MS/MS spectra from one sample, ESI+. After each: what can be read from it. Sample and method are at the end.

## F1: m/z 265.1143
72.0821 <26>
103.0532 <5>
110.0717 <5> C5H8N3+
116.0689 <9>
120.0816 <100> C8H10N+
121.0669 <5>
121.0829 <9>
122.0714 <74> C6H8N3+
126.0368 <6> C6H8NS+
131.0484 <5>
135.0931 <6>
144.0483 <39> C6H10NOS+
145.0492 <5>
145.0756 <5> C9H9N2+
147.0919 <10> C9H11N2+
166.0865 <14>
173.1091 <9>
174.1158 <6>
175.0809 <6>
187.1227 <5> C12H15N2+ loss of H2N2OS
189.0528 <5>
189.1019 <5> C11H13N2O+ loss of CH4N2S
190.1018 <5>
191.0783 <5>
191.1534 <5>
193.1010 <6>
203.1212 <6>
217.1373 <8>
218.1378 <6>
219.1133 <7>
245.1308 <9>
247.1386 <4>
263.1427 <15>
265.1116 <5> C12H17N4OS+ precursor
Annotation: Ion formula probably C12H17N4OS+. A better scan would help confirm this. (p = 0.75). tR 2.7 min.

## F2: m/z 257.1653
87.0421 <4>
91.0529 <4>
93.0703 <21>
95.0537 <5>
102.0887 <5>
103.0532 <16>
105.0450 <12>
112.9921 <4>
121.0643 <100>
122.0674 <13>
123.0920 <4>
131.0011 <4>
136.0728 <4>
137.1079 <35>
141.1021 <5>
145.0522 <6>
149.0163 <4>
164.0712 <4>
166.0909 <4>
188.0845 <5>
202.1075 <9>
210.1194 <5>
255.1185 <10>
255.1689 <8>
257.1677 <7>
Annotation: Low-mass fragments fit 137.1079 C8H13N2+, 105.0450 C6H5N2+, 93.0703 C7H9+. tR 2.9 min.

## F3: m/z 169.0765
115.0539 <21> C9H7+ loss of C2H2N2
116.0578 <1>
134.0607 <1>
140.0504 <2> C10H6N+ loss of CH3N
141.0573 <2> C10H7N+•
142.0647 <6> C10H8N+ loss of HCN
143.0688 <1>
167.0611 <1>
169.0764 <100> C11H9N2+ precursor
Annotation: Tentatively Norharman, c1ccc2c(c1)[nH]c1cnccc12 (C11H8N2, [M+H]+). Class: Indoles and derivatives. (p = 0.58). tR 2.9 min.
Structure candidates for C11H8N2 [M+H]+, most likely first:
Norharman, c1ccc2c(c1)[nH]c1cnccc12, p=0.58
5-Carboline, c1ccc2c(c1)[nH]c1ccncc12, p=0.05
none of these, p=0.37

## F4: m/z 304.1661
121.0632 <4>
130.0649 <8> C9H8N+
131.0756 <4>
132.0812 <39> C9H10N+
133.0841 <6>
142.0657 <9> C10H8N+
144.0804 <40> C10H10N+
146.0601 <4>
159.0923 <100> C10H11N2+
160.0953 <12>
170.0609 <13> C11H8NO+
172.0963 <4>
178.1479 <3>
187.0903 <3>
188.0707 <10> C11H10NO2+
214.0960 <4>
216.1000 <5>
219.1114 <4>
242.1273 <4>
245.1313 <4>
287.1393 <8> C16H19N2O3+ loss of NH3
302.1445 <5>
Annotation: Likely tryptophylvaline, CC(C)C(NC(=O)C(N)Cc1c[nH]c2ccccc12)C(=O)O or a close isomer (C16H21N3O3, [M+H]+). Class: Carboxylic acids and derivatives. (p = 0.71). tR 2.9 min.
Structure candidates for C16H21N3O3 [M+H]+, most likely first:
tryptophylvaline, CC(C)C(NC(=O)C(N)Cc1c[nH]c2ccccc12)C(=O)O, p=0.71
none of these, p=0.29

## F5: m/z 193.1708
83.0630 <4>
106.0665 <7>
107.0509 <11>
108.0683 <15> C6H8N2+•
110.0703 <8>
122.0853 <5>
123.0919 <100> C7H11N2+ loss of C5H10
124.0950 <4>
128.0515 <12>
132.0450 <4>
133.0743 <4>
134.0618 <5>
135.0442 <18>
138.0669 <35>
146.0593 <23>
147.0921 <9>
149.0850 <4>
149.1091 <3>
150.0879 <4>
191.1549 <7>
193.1698 <9> C12H21N2+ precursor
Annotation: Ion formula probably C12H21N2+. (p = 0.80). tR 3.0 min.

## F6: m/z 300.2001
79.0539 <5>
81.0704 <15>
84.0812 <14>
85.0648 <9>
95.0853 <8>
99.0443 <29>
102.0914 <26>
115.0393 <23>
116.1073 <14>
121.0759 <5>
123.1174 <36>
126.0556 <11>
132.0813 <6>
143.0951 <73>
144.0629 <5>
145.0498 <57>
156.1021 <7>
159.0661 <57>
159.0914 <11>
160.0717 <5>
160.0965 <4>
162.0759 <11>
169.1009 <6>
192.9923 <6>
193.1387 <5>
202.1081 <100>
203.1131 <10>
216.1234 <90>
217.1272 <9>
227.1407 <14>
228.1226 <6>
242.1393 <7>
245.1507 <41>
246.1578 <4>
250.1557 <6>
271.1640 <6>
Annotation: Low-mass fragments fit 126.0556 C6H8NO2+, 123.1174 C9H15+, 95.0853 C7H11+, 84.0812 C5H10N+, 81.0704 C6H9+. tR 3.1 min.

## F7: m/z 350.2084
81.0706 <9> C6H9+
84.0816 <8> C5H10N+
99.0444 <15> C5H7O2+
101.0243 <4>
102.0928 <8>
115.0387 <6> C5H7O3+
120.0805 <4> C8H10N+
123.1175 <23> C9H15+
124.1217 <5>
126.0554 <3>
140.1436 <4> C9H18N+
143.0953 <24>
145.0504 <62> C6H9O4+
146.0539 <4>
156.1038 <3>
159.0673 <16>
184.1358 <4>
202.1083 <100> C9H16NO4+
203.1122 <12>
204.1111 <5>
216.1239 <26> C10H18NO4+
217.1266 <4>
228.1253 <9>
243.1473 <8>
245.1311 <3>
284.1882 <3>
324.2191 <7>
348.1633 <3>
348.2195 <3>
350.2092 <4> C18H28N3O4+ precursor
Annotation: Tentatively Ile-Ala-Phe, CCC(C)C(N)C(=O)NC(C)C(=O)NC(Cc1ccccc1)C(=O)O or a related isomer (C18H27N3O4, [M+H]+). Class: Polypeptides. A better scan would help confirm this. (p = 0.61). tR 3.4 min.
Structure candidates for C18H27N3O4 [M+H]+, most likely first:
Ile-Ala-Phe, CCC(C)C(N)C(=O)NC(C)C(=O)NC(Cc1ccccc1)C(=O)O, p=0.61
Leu-Ala-Phe, CC(C)CC(N)C(=O)NC(C)C(=O)NC(Cc1ccccc1)C(=O)O, p=0.05
none of these, p=0.34

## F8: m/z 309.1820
84.0817 <3>
87.0437 <8> C4H7O2+
109.0768 <9> C6H9N2+
120.0811 <4> C8H10N+
121.0723 <4>
135.0916 <6> C8H11N2+
148.0802 <3>
177.1011 <6>
177.1406 <32>
178.1396 <3>
191.1208 <3>
195.1135 <11> C10H15N2O2+
223.1451 <89> C12H19N2O2+ loss of C4H6O2
224.1479 <14>
263.1530 <3>
263.1762 <5> C15H23N2O2+ loss of CH2O2
307.1714 <3>
309.1828 <100> C16H25N2O4+ precursor
Annotation: Ion formula probably C16H25N2O4+. Class: Carboxylic acids and derivatives. (p = 0.90). tR 3.4 min.

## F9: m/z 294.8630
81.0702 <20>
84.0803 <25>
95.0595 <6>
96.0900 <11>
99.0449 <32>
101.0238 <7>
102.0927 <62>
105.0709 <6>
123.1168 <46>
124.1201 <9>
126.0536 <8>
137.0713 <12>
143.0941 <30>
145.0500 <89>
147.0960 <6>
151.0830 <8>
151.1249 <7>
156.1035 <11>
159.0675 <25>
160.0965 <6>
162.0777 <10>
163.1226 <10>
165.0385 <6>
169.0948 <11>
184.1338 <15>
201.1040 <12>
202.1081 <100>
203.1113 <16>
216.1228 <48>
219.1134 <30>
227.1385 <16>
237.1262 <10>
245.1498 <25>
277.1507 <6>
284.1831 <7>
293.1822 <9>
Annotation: Low-mass fragments fit 84.0803 C5H10N+, 81.0702 C6H9+. Often a marker: 84.0803 (lysine or pipecolate immonium); isomers are possible. tR 3.5 min.

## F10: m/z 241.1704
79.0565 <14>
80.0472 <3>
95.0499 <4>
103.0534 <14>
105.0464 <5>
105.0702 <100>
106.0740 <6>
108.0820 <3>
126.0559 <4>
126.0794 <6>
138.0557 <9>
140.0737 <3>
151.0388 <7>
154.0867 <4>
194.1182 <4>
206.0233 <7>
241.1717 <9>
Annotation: Low-mass fragments fit 105.0702 C8H9+. tR 3.6 min.

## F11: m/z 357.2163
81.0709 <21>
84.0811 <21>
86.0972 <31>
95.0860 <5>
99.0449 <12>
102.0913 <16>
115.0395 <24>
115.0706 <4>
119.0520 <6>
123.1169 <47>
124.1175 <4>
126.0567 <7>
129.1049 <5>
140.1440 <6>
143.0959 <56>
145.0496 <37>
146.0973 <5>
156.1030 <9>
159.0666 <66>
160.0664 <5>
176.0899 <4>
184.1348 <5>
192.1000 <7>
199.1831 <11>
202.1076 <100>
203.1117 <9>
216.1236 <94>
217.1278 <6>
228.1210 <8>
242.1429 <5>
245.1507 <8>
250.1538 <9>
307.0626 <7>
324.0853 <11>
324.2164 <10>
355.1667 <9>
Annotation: Likely magnesium adduct ion: MgC17H34N2O2Cl+. (p = 0.51). tR 3.6 min.

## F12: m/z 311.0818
92.0498 <17> C6H6N+ from *c1ccc(N)cc1
108.0446 <33> C6H6NO+
127.0505 <3>
141.0540 <3>
154.0618 <9> C6H8N3O2+ from *Nc1cc(OC)nc(OC)n1
155.0694 <9>
156.0119 <42> C6H6NO2S+ from *S(=O)(=O)c1ccc(N)cc1
156.0775 <100> C6H10N3O2+ from *Nc1cc(OC)nc(OC)n1
157.0148 <3>
157.0805 <6>
173.0597 <6>
218.0238 <9> C6H8N3O4S+ from *S(=O)(=O)Nc1cc(OC)nc(OC)n1
230.0814 <4>
245.1047 <14> C12H13N4O2+ loss of H2O2S
311.0818 <23> C12H15N4O4S+ precursor
Annotation: [M+H]+ of C12H14N4O4S, probably Sulfadimethoxine, COc1cc(NS(=O)(=O)c2ccc(N)cc2)nc(OC)n1. Class: Benzene and substituted derivatives. (p = 0.79). tR 4.0 min.
Structure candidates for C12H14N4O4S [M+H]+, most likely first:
Sulfadimethoxine, COc1cc(NS(=O)(=O)c2ccc(N)cc2)nc(OC)n1, p=0.79
sulphamoprine, COc1cc(OC)nc(NS(=O)(=O)c2ccc(N)cc2)n1, p=0.09
Sulfadoxine, COc1ncnc(NS(=O)(=O)c2ccc(N)cc2)c1OC, p=0.05
none of these, p=0.07

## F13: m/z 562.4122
72.0822 <14>
95.0870 <7>
109.0992 <7>
118.0865 <100> C5H12NO2+
119.0904 <4>
125.0961 <5> C8H13O+
133.1007 <6> C10H13+
135.1175 <7> C10H15+
161.0979 <7>
161.1357 <7>
173.0965 <7> C12H13O+
175.1128 <8> C12H15O+
184.0743 <10> C9H12O4+•
187.1151 <13>
191.1081 <18> C12H15O2+
199.1111 <9>
225.1325 <7>
227.1440 <4> C16H19O+
229.1238 <7> C15H17O2+
243.1360 <5>
257.1900 <4> C18H25O+
267.1739 <29> C19H23O+
285.1865 <16> C19H25O2+
286.1923 <8>
291.1943 <7>
303.1972 <5> C19H27O3+
391.3040 <10>
399.3287 <32> C27H43O2+
400.3280 <8>
409.3098 <10>
427.3208 <4> C28H43O3+
Annotation: Ion formula probably C33H56NO6+. (p = 0.59). tR 5.7 min.

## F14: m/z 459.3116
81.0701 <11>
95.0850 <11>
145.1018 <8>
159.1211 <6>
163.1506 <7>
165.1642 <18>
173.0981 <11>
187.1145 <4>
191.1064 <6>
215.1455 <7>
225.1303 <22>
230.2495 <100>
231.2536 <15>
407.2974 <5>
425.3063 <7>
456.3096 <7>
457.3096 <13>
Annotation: Ion formula probably C28H43O5+. A better scan would help confirm this. Much of the strong signal is not assigned to this ion. tR 5.8 min.

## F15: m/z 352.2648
212.1082 <15> C14H14NO+
213.1101 <4>
226.1255 <2>
294.1829 <3>
352.2653 <100> C24H34NO+ precursor
Annotation: Ion formula probably C24H34NO+. (p = 0.80). tR 5.8 min.
Structure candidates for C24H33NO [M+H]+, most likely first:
1-(4-decoxyphenyl)-N-(4-methylphenyl)methanimine, CCCCCCCCCCOc1ccc(C=Nc2ccc(C)cc2)cc1, p=0.21
none of these, p=0.79

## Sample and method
Source given for the study: food metagenome
Acquired on: maXis
Preparation in this study: Foods extracted in ethanol; C18 reversed-phase UHPLC on a Bruker maXis Impact, positive polarity LC-MS/MS.
Run details: material: food; method: C18 RP-UHPLC, positive mode, maXis Impact; dose: 1x dilution; extract: ethanol
Data set: FOOD Project - Plate 1
